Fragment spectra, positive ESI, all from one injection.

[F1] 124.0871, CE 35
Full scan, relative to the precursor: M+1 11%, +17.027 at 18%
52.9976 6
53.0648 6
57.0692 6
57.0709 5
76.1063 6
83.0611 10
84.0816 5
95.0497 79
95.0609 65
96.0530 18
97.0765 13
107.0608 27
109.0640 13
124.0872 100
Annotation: Ion formula C6H10N3+; adduct and structure open. Eluted at 8.0 min.
Fragment ions: 57.0692 = C4H9+ (C2HN3 lost); 57.0709 = C4H9+ (C2HN3 lost); 83.0611 = C4H7N2+ (C2H3N lost); 84.0816 = C5H10N+ (CN2 lost); 95.0609 = C5H7N2+ (CH3N lost); 97.0765 = C5H9N2+ (HCN lost); 107.0608 = C6H7N2+ (NH3 lost); 109.0640 = C5H7N3+•; 124.0872 = C6H10N3+ (precursor)

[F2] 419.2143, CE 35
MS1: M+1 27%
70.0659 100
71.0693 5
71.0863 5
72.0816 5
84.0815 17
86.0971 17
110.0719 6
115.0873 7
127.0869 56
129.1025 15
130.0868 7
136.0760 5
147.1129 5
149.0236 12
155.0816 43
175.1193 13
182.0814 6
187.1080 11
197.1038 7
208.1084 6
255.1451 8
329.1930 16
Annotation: Best ion formula, uncertain: C17H31N4O8+. The call may need more than this one scan. Eluted at 8.0 min.
Fragment ions: 70.0659 = C4H8N+; 71.0863 = C5H11+; 72.0816 = C4H10N+; 84.0815 = C5H10N+; 86.0971 = C5H12N+; 110.0719 = C5H8N3+; 115.0873 = C5H11N2O+; 127.0869 = C6H11N2O+; 129.1025 = C6H13N2O+; 130.0868 = C6H12NO2+; 136.0760 = C8H10NO+; 147.1129 = C6H15N2O2+; 149.0236 = C8H5O3+; 155.0816 = C7H11N2O2+; 175.1193 = C6H15N4O2+; 182.0814 = C9H12NO3+; 187.1080 = C8H15N2O3+; 208.1084 = C10H14N3O2+; 255.1451 = C10H23O7+

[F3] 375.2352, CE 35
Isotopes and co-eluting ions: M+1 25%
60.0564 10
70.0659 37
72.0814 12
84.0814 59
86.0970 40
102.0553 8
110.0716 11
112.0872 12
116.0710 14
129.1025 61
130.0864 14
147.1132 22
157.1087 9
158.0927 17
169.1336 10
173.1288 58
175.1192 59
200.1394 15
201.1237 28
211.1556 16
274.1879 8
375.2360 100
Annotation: [M+H]+ of C15H30N6O5; a weak lead is threonylvalylarginine, CC(C)C(NC(=O)C(N)C(C)O)C(=O)NC(CCCN=C(N)N)C(=O)O or something close to it. Class: Polypeptides. Eluted at 8.0 min.
Fragment ions: 70.0659 = C4H8N+; 72.0814 = C4H10N+; 84.0814 = C5H10N+; 86.0970 = C5H12N+; 102.0553 = C4H8NO2+; 110.0716 = C5H8N3+; 112.0872 = C5H10N3+; 116.0710 = C5H10NO2+; 129.1025 = C6H13N2O+; 130.0864 = C6H12NO2+; 147.1132 = C6H15N2O2+; 157.1087 = C6H13N4O+; 158.0927 = C6H12N3O2+; 169.1336 = C9H17N2O+; 173.1288 = C8H17N2O2+; 175.1192 = C6H15N4O2+; 200.1394 = C9H18N3O2+; 201.1237 = C9H17N2O3+; 211.1556 = C10H19N4O+; 274.1879 = C11H24N5O3+; 375.2360 = C15H31N6O5+ (precursor)
Candidates for C15H30N6O5 [M+H]+, with the chance of each: threonylvalylarginine, CC(C)C(NC(=O)C(N)C(C)O)C(=O)NC(CCCN=C(N)N)C(=O)O: 0.39; not listed: 0.61

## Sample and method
Species: Bacteroides thetaiotaomicron
Mass spectrometer: Thermo Q-Exactive HF
Strain: ATCC 29148
Time: 24 h
Material: microbial cells
Treatment: 13C-labelled inulin tracer
Method: HILIC-HRMS
Title: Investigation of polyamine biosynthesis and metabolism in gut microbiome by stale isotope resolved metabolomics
